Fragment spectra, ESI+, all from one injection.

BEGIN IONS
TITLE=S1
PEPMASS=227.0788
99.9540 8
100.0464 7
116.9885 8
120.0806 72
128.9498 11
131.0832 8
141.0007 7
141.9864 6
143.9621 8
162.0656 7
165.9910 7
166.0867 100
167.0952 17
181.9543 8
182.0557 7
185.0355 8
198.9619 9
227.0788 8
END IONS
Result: Ion C11H12N2NaO2+, likely [M+Na]+ of C11H12N2O2; structure open. This ion alone may not settle the call. tR 1.1 min.
Peak formulas, by exact mass: 120.0806 = C8H10N+ | 227.0788 = C11H12N2NaO2+ precursor

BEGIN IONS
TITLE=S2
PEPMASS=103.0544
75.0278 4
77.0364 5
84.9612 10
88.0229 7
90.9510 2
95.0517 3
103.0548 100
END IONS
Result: Best ion formula, uncertain: C8H7+. This scan alone may not settle the call. tR 1.1 min.

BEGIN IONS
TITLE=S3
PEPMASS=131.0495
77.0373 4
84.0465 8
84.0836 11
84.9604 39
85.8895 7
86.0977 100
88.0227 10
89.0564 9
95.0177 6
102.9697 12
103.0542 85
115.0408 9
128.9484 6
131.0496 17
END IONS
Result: Mass differences fit CO to 103.0542. Fragments with one fitting formula: 103.0542 C8H7+. tR 1.1 min.

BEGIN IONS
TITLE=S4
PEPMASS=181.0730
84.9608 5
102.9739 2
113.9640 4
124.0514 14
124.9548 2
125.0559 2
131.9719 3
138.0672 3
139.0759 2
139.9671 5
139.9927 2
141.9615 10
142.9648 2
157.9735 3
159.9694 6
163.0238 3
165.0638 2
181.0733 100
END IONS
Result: Best ion formula, uncertain: C7H9N4O2+. This scan alone may not settle the call. tR 1.2 min.

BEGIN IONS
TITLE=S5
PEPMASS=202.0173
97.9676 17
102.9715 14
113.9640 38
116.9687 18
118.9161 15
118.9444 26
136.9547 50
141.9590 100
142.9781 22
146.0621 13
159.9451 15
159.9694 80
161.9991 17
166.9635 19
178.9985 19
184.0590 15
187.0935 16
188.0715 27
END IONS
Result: [M+H]+ of C7H7NO4S; best candidate, uncertain: 4-Sulfamoylbenzoic acid, NS(=O)(=O)c1ccc(C(=O)O)cc1. Much of the strong signal is not assigned to this ion. tR 1.2 min.

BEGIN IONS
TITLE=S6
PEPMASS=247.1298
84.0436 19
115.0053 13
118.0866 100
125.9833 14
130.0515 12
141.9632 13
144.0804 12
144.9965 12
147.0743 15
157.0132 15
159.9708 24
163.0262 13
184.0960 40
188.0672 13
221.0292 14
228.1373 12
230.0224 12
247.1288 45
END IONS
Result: Best ion formula, uncertain: C10H19N2O5+. tR 1.3 min.

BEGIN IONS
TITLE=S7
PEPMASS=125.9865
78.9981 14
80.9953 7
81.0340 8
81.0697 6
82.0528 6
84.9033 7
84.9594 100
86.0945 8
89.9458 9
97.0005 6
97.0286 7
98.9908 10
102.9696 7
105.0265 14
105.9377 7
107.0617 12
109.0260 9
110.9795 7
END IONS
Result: No confident match or formula. tR 1.4 min.

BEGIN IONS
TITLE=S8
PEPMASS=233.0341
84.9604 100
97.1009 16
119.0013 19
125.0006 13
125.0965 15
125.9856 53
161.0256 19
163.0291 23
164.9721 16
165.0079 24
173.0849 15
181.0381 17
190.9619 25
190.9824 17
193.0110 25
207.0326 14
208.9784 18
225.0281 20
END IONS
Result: Mass differences fit C5H8 to 164.9721. tR 1.4 min.

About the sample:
Organism: Homo sapiens
Instrument: maXis 4G
Preparation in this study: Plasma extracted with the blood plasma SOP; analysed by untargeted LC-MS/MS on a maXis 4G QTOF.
Sample metadata: clinical group: healthy; material: blood plasma
Data set: Nobel twin study blood plasma
